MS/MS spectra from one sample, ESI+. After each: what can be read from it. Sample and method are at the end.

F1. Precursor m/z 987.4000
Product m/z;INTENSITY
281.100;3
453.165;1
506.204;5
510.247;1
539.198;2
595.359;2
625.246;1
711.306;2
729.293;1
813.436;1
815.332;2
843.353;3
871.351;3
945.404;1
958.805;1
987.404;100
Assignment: Likely formula C44H68O23 ([M+Na]+, ion C44H68NaO23+). Class: Carboxylic acids and derivatives. A better scan would help confirm this. (p = 0.89). Retention 137 s.
Chance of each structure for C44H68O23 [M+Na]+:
- CC(O)CC(=O)OC(C)CC(=O)OC(C)CC(=O)OC(C)CC(=O)OC(C)CC(=O)OC(C)CC(=O)OC(C)CC(=O)OC(C)CC(=O)OC(C)CC(=O)OC(C)CC(=O)OC(C)CC(=O)O (in silico), p=0.16
- none of these, p=0.84

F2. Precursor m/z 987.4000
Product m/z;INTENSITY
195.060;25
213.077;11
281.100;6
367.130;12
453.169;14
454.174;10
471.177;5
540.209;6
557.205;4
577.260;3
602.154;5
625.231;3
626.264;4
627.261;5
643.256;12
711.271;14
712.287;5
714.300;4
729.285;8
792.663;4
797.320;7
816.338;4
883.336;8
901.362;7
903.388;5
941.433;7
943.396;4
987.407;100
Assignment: Likely formula C44H68O23 ([M+Na]+, ion C44H68NaO23+). Class: Carboxylic acids and derivatives. A better scan would help confirm this. (p = 0.89). Retention 137 s.
Chance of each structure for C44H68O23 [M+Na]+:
- CC(O)CC(=O)OC(C)CC(=O)OC(C)CC(=O)OC(C)CC(=O)OC(C)CC(=O)OC(C)CC(=O)OC(C)CC(=O)OC(C)CC(=O)OC(C)CC(=O)OC(C)CC(=O)OC(C)CC(=O)O (in silico), p=0.16
- none of these, p=0.84
Peak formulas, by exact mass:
- 213.077 C10H13O5+
- 987.407 C44H68NaO23+ precursor

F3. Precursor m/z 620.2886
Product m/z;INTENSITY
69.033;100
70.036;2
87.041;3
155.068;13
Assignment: Best ion formula, uncertain: C28H46NO14+. A better scan would help confirm this. (p = 0.79). Retention 140 s.
Peak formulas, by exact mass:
- 69.033 C4H5O+
- 155.068 C8H11O3+

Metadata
Sample origin: Antarctic bacteria
Mass spectrometer: Agilent QTOF
Data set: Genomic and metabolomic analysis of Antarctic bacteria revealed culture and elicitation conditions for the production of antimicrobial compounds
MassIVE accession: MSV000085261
